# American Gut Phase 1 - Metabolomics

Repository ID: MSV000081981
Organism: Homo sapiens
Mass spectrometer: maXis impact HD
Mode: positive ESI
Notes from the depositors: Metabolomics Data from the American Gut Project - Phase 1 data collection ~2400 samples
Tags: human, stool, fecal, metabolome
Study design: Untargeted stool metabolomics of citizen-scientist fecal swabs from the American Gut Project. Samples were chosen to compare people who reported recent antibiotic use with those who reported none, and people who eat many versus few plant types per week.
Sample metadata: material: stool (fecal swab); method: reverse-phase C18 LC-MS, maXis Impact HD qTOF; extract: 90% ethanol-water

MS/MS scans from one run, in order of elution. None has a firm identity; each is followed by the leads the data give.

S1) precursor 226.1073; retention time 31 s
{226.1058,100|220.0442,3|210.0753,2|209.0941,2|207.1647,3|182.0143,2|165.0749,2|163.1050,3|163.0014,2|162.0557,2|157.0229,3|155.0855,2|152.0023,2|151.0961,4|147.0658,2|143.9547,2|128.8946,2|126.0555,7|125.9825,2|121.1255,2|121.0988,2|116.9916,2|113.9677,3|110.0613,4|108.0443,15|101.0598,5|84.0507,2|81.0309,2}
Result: C11H16NO4+; most likely C11H15NO4 as [M+H]+. No structure assigned.

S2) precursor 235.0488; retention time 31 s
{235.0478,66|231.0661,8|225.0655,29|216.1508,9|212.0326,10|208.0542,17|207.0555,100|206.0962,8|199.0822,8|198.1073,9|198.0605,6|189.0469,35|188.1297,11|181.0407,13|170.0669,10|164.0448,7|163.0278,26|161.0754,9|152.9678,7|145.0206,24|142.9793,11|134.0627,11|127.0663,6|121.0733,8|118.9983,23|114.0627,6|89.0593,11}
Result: Likely metal adduct ion. A better scan would help confirm this. Confidence 0.88.

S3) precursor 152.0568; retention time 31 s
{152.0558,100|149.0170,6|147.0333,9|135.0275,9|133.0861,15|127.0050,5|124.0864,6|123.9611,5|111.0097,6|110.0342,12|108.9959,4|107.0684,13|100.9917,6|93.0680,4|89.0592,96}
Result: Composition C5H6N5O+; not identified further. A better scan would help confirm this.

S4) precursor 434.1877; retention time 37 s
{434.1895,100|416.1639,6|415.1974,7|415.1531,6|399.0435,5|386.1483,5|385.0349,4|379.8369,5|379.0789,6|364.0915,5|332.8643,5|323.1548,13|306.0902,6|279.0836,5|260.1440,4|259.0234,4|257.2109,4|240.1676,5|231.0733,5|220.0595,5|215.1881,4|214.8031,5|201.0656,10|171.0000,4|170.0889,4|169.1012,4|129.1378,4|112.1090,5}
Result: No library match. No formula scored well. Fragments with one fitting formula: 169.1012 C13H13+, 129.1378 C7H17N2+.

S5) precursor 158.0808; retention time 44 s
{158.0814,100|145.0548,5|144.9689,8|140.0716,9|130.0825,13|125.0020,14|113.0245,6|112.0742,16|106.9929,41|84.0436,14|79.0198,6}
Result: Composition C7H12NO3+; not identified further. A better scan would help confirm this.

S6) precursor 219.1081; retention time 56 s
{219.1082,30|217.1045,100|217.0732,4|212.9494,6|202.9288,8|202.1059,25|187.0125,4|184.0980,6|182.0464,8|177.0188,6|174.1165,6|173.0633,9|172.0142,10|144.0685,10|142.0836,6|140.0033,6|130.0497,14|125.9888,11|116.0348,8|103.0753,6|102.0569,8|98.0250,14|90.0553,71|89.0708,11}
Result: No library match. No formula scored well. Fragments with one fitting formula: 130.0497 C5H8NO3+, 116.0348 C4H6NO3+, 90.0553 C3H8NO2+, 89.0708 C3H9N2O+.

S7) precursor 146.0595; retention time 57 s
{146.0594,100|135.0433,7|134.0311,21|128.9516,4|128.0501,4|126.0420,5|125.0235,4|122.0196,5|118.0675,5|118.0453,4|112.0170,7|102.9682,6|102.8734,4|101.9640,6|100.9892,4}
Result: Composition C9H8NO+; not identified further. A better scan would help confirm this.

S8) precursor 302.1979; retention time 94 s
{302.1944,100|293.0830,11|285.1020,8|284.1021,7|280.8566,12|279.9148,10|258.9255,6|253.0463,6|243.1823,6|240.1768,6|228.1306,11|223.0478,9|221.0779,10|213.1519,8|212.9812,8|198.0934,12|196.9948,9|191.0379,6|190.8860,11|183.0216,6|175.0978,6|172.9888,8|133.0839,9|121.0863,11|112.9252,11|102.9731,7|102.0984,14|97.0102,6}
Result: Tentative composition C15H28NO5+. A better scan would help confirm this.

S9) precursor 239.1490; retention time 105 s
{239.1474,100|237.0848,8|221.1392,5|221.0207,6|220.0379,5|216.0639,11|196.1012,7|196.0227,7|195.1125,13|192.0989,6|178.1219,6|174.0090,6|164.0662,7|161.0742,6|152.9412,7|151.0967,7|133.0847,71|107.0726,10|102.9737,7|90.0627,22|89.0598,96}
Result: Tentatively pentaethylene glycol, OCCOCCOCCOCCOCCO (C10H22O6, [M+H]+). Confidence 0.56.
Chance of each structure for C10H22O6 [M+H]+: pentaethylene glycol, OCCOCCOCCOCCOCCO (0.56); none of these (0.44)
Peaks: 89.0598 C4H9O2+; 133.0847 C6H13O3+; 151.0967 C6H15O4+; 221.1392 C10H21O5+; 239.1474 C10H23O6+ (precursor)

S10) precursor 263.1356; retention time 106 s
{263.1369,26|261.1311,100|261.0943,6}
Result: Tentative composition C12H20N2NaO3+. Another ion of the same compound would help confirm this.

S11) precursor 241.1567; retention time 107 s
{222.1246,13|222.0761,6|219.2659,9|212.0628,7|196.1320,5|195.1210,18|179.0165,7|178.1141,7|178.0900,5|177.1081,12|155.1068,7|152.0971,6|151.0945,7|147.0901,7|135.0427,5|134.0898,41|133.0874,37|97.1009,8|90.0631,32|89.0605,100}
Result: Tentative composition C12H21N2O3+. Confidence 0.74.
Peaks: 97.1009 C7H13+; 155.1068 C9H15O2+; 196.1320 C11H18NO2+

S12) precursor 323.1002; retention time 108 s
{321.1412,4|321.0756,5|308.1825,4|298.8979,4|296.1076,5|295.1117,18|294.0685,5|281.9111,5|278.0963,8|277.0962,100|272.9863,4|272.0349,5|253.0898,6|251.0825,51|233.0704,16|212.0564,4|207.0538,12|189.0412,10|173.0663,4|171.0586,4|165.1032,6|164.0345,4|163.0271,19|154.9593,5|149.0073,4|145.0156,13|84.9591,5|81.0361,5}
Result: Tentative composition C18H15N2O4+. A better scan would help confirm this. Confidence 0.68.
Peaks: 163.0271 C8H5NO3+•; 164.0345 C8H6NO3+; 207.0538 C13H7N2O+; 233.0704 C15H9N2O+; 251.0825 C15H11N2O2+; 277.0962 C17H13N2O2+

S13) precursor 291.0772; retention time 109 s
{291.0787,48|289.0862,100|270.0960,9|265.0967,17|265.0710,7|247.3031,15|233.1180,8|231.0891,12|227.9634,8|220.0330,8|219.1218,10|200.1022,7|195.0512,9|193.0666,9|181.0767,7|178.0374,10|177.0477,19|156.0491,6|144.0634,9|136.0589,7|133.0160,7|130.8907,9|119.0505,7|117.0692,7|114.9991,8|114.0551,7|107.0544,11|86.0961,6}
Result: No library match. No formula scored well. Fragments with one fitting formula: 117.0692 C9H9+, 114.0551 C5H8NO2+, 86.0961 C5H12N+.

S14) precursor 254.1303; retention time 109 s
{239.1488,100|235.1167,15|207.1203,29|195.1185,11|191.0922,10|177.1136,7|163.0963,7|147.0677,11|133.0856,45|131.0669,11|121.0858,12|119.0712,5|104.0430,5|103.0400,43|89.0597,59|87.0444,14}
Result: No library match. No formula scored well.

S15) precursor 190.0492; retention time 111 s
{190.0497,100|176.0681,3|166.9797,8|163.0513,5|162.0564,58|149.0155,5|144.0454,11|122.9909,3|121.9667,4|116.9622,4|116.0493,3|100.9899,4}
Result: Composition C10H8NO3+; not identified further. A better scan would help confirm this.
